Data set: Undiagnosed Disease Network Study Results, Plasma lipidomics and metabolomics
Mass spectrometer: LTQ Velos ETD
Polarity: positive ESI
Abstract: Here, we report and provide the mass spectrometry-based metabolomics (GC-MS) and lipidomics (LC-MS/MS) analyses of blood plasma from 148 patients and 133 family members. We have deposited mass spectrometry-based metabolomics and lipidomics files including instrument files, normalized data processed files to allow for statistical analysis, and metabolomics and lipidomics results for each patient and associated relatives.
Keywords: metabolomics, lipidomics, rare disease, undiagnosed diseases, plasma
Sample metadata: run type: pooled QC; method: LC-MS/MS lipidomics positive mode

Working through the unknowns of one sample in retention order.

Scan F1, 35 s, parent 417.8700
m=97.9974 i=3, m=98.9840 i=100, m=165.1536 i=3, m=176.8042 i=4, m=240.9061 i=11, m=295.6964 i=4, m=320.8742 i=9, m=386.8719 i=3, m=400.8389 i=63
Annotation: Likely inorganic or metal-containing ion. Estimated probability 0.80.

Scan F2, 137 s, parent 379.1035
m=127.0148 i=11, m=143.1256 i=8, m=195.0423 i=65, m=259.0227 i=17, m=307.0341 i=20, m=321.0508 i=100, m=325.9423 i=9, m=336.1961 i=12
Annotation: Candidate ion formulas, none certain: C19H15N4O5+ (68% of fragment height). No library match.

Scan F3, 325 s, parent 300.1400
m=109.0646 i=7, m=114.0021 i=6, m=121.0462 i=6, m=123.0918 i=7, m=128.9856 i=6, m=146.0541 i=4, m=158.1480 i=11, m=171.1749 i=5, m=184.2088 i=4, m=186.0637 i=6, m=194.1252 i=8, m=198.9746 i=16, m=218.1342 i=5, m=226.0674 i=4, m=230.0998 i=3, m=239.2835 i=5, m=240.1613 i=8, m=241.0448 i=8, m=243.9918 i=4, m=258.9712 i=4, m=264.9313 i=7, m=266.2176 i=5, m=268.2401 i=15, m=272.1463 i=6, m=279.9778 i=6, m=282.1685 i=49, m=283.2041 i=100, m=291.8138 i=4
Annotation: Small ions: 109.0646 C7H9O+. No formula scored well. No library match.

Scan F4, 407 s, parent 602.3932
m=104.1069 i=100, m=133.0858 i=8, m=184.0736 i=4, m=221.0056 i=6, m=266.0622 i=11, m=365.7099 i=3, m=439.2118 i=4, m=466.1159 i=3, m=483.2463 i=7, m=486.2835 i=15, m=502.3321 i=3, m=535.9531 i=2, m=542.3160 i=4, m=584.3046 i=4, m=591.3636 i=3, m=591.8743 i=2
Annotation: Small ions: 133.0858 C6H13O3+, 104.1069 C5H14NO+. No formula scored well. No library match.
